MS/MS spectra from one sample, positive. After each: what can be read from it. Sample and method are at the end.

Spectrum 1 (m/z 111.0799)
mz:41.039; y:100; annotation:C3H5+ (C4H6O lost) / mz:43.019; y:26; annotation:C2H3O+ (C5H8 lost) / mz:51.025; y:16 / mz:55.018; y:14; annotation:C3H3O+ (C4H8 lost) / mz:55.054; y:82; annotation:C4H7+ (C3H4O lost) / mz:66.986; y:54 / mz:67.054; y:18; annotation:C5H7+ (C2H4O lost) / mz:68.965; y:27 / mz:69.071; y:33 / mz:69.935; y:24
mz:69.983; y:26 / mz:71.952; y:15 / mz:77.039; y:36; annotation:C6H5+ (CH6O lost) / mz:81.938; y:24
Ion formula probably C7H11O+. Confidence 0.81.

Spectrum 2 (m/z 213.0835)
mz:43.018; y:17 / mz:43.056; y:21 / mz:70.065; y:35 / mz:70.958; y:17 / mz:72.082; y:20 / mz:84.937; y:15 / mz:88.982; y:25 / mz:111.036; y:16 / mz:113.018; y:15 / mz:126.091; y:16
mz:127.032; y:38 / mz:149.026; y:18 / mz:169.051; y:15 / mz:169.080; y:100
Small ions: 72.082 C4H10N+, 70.065 C4H8N+, 43.018 C2H3O+. Often a marker: 70.065 (proline immonium); isomers are possible.

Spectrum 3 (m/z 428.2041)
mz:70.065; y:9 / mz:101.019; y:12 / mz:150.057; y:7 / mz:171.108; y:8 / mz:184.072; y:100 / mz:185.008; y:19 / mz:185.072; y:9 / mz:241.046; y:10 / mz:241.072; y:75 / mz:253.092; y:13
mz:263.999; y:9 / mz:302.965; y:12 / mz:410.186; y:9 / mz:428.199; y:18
Small ions: 70.065 C4H8N+.

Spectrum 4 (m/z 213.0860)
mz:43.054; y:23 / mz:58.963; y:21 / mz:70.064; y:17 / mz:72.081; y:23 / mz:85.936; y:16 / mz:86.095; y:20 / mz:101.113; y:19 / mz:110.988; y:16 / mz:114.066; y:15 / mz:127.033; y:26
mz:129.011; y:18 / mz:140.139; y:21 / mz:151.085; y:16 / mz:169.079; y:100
Small ions: 86.095 C5H12N+, 72.081 C4H10N+, 70.064 C4H8N+, 43.054 C3H7+. Often a marker: 86.095 (leucine or isoleucine immonium), 70.064 (proline immonium); isomers are possible.

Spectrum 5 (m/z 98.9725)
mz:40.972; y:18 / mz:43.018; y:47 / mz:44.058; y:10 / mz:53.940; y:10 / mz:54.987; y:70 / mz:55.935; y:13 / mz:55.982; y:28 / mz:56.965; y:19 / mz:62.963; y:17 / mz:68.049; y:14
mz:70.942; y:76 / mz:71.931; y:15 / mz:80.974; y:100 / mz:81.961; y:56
Reads as inorganic or metal-containing ion. Confidence 0.80.

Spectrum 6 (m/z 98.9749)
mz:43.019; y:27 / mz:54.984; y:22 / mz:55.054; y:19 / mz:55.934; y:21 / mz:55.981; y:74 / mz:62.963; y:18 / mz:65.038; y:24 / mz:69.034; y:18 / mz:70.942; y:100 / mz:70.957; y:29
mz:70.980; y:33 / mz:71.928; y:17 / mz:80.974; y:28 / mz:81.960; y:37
Reads as inorganic or metal-containing ion. Confidence 0.80.

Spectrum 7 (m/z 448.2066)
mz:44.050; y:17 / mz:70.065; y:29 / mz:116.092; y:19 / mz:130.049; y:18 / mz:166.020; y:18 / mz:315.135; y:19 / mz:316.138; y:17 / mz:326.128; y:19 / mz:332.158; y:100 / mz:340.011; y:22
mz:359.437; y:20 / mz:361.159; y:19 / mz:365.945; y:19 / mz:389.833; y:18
Small ions: 130.049 C5H8NO3+, 70.065 C4H8N+, 44.050 C2H6N+. Often a marker: 70.065 (proline immonium); isomers are possible.

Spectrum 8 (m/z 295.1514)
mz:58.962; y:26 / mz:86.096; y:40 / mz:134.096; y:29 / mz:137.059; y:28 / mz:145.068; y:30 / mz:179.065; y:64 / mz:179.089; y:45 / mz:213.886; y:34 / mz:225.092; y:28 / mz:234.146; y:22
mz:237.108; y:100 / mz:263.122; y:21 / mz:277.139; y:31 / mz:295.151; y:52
Mass differences fit H2O to 277.139. Small ions: 134.096 C9H12N+, 86.096 C5H12N+. Often a marker: 86.096 (leucine or isoleucine immonium); isomers are possible.

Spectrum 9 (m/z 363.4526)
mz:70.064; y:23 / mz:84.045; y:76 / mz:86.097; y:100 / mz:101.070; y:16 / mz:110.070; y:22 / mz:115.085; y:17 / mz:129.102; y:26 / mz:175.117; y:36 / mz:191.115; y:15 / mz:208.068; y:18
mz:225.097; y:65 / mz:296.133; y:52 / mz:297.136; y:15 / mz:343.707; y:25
Small ions: 101.070 C4H9N2O+, 86.097 C5H12N+, 84.045 C4H6NO+, 70.064 C4H8N+. Often a marker: 86.097 (leucine or isoleucine immonium), 84.045 (glutamate or glutamine fragment), 70.064 (proline immonium); isomers are possible.

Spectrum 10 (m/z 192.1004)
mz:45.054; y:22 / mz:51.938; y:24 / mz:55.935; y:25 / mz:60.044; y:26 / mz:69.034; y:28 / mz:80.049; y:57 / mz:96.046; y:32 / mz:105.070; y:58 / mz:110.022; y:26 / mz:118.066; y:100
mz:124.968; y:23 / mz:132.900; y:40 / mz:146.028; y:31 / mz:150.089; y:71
Ion formula probably C11H14NO2+. The call may need more than this one scan. Much of the strong signal is not assigned to this ion.

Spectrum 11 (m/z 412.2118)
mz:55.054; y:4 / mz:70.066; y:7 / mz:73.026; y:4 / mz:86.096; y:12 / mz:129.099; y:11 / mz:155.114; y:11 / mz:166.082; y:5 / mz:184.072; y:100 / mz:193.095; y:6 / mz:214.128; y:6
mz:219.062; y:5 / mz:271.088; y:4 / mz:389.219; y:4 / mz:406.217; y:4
Small ions: 86.096 C5H12N+, 70.066 C4H8N+.

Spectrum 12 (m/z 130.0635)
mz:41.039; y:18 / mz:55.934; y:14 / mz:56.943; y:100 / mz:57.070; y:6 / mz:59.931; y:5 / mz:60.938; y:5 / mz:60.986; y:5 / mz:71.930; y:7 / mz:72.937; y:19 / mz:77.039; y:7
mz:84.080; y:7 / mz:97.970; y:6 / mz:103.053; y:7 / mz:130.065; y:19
Small ions: 77.039 C6H5+, 57.070 C4H9+, 41.039 C3H5+.

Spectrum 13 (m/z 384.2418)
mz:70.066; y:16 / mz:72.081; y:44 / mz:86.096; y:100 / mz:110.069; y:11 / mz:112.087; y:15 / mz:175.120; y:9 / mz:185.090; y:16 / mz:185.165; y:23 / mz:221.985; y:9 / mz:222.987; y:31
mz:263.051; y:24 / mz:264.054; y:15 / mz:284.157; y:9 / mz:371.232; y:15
Small ions: 86.096 C5H12N+, 72.081 C4H10N+, 70.066 C4H8N+. Often a marker: 86.096 (leucine or isoleucine immonium), 70.066 (proline immonium); isomers are possible.

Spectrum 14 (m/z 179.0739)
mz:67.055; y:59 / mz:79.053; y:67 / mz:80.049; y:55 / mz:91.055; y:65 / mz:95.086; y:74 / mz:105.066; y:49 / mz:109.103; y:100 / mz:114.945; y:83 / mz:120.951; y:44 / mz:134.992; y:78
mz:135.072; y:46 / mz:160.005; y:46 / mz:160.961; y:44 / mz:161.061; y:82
Unassigned.

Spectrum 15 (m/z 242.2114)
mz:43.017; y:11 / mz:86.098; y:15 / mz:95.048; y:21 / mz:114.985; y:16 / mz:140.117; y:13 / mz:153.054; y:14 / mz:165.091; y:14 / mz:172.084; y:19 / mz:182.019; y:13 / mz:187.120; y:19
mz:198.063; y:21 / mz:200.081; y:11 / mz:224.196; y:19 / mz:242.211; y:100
Composition C14H28NO2+; not identified further. Much of the strong signal is not assigned to this ion.

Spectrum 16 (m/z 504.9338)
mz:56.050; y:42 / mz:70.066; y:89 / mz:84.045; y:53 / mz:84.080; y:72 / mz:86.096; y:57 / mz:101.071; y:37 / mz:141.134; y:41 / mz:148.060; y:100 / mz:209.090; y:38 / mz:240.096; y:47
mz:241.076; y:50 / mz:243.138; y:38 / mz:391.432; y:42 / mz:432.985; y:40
Small ions: 101.071 C4H9N2O+, 86.096 C5H12N+, 84.080 C5H10N+, 84.045 C4H6NO+, 70.066 C4H8N+, 56.050 C3H6N+. Often a marker: 86.096 (leucine or isoleucine immonium), 84.080 (lysine or pipecolate immonium), 84.045 (glutamate or glutamine fragment); isomers are possible.

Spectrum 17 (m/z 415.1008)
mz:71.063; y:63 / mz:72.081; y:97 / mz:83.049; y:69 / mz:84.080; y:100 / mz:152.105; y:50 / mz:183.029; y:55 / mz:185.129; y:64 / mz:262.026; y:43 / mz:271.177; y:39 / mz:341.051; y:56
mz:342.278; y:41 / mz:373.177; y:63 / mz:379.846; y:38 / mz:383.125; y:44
Small ions: 84.080 C5H10N+, 72.081 C4H10N+. Often a marker: 84.080 (lysine or pipecolate immonium); isomers are possible.

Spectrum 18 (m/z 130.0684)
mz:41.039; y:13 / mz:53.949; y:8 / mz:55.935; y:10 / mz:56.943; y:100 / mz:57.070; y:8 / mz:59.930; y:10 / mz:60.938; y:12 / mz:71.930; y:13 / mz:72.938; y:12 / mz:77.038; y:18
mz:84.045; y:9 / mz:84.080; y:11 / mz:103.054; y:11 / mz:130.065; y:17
Ion formula probably C6H12NS+. The call may need more than this one scan. Much of the strong signal is not assigned to this ion.

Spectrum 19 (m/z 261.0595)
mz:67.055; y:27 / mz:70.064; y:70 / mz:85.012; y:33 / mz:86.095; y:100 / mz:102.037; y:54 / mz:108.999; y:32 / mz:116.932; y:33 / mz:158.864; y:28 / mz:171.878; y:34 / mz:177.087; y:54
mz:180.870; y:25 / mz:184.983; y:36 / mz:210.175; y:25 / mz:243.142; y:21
Small ions: 70.064 C4H8N+, 67.055 C5H7+. Often a marker: 70.064 (proline immonium); isomers are possible.

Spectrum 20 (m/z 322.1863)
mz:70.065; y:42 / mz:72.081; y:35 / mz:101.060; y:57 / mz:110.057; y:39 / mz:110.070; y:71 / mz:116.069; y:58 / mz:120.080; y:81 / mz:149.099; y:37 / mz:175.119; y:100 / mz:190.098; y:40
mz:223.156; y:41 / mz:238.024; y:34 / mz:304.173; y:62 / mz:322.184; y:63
Small ions: 120.080 C8H10N+, 101.060 C5H9O2+, 72.081 C4H10N+, 70.065 C4H8N+. Often a marker: 120.080 (phenylalanine immonium), 70.065 (proline immonium); isomers are possible.

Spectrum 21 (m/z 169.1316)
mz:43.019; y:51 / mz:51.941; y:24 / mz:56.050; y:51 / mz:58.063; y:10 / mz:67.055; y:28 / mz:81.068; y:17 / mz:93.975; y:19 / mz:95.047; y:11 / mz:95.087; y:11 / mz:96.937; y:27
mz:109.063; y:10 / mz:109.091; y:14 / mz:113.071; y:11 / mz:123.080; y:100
Unknown.

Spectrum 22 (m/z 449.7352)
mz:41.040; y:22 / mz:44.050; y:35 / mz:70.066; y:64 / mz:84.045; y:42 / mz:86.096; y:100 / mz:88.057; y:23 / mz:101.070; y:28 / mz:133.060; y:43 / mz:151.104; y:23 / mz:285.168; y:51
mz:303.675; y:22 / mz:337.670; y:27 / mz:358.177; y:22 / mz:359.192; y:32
Mass differences fit C6H10O4 to 303.675. Small ions: 101.070 C4H9N2O+, 86.096 C5H12N+, 84.045 C4H6NO+, 70.066 C4H8N+, 44.050 C2H6N+. Often a marker: 86.096 (leucine or isoleucine immonium), 84.045 (glutamate or glutamine fragment), 70.066 (proline immonium); isomers are possible.

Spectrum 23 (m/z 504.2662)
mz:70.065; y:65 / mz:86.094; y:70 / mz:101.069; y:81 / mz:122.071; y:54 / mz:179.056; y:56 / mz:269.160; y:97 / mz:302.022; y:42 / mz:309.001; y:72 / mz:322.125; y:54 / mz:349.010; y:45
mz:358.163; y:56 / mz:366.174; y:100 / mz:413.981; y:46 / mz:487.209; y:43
Small ions: 70.065 C4H8N+. Often a marker: 70.065 (proline immonium); isomers are possible.

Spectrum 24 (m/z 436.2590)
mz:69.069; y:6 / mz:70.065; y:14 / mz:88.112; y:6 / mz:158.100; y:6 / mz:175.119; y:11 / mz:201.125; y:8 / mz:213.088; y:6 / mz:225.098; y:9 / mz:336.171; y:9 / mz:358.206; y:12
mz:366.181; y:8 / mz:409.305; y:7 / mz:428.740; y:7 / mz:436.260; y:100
Small ions: 88.112 C5H14N+, 70.065 C4H8N+, 69.069 C5H9+. Often a marker: 70.065 (proline immonium); isomers are possible.

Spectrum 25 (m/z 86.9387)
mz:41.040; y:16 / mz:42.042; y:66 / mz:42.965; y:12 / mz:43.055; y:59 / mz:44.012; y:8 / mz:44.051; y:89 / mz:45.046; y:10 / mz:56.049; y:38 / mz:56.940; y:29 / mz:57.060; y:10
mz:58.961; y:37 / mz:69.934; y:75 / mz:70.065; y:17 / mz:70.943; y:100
Unassigned.

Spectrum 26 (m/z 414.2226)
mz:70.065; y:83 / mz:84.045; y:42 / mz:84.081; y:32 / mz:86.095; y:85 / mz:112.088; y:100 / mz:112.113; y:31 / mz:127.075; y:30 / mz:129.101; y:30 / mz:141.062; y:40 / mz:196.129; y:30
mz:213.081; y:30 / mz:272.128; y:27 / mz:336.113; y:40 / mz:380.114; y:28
Small ions: 86.095 C5H12N+, 84.081 C5H10N+, 84.045 C4H6NO+, 70.065 C4H8N+. Often a marker: 86.095 (leucine or isoleucine immonium), 84.081 (lysine or pipecolate immonium), 84.045 (glutamate or glutamine fragment); isomers are possible.

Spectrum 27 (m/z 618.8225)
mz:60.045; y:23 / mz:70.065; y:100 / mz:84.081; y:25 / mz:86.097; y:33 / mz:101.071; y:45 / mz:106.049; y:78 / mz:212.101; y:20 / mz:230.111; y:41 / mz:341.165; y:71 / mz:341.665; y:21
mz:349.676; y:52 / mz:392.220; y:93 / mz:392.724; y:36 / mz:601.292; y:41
Small ions: 106.049 C3H8NO3+, 101.071 C4H9N2O+, 86.097 C5H12N+, 84.081 C5H10N+, 70.065 C4H8N+, 60.045 C2H6NO+. Often a marker: 86.097 (leucine or isoleucine immonium), 84.081 (lysine or pipecolate immonium), 70.065 (proline immonium); isomers are possible.

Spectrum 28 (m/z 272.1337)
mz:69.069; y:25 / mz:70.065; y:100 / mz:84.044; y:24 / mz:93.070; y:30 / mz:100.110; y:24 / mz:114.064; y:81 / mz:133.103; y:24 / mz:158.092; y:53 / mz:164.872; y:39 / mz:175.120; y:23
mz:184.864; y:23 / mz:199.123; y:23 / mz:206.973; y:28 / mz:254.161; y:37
Small ions: 93.070 C7H9+, 70.065 C4H8N+, 69.069 C5H9+. Often a marker: 70.065 (proline immonium); isomers are possible.

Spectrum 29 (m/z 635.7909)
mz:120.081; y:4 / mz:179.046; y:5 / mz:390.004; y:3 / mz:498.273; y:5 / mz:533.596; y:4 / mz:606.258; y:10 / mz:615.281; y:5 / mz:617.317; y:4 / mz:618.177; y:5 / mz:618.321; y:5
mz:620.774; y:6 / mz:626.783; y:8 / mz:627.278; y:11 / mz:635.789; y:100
Small ions: 120.081 C8H10N+. Often a marker: 120.081 (phenylalanine immonium); isomers are possible.

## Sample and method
Sample origin: Homo sapiens
Instrument: 6545 Q-TOF LC/MS
Study: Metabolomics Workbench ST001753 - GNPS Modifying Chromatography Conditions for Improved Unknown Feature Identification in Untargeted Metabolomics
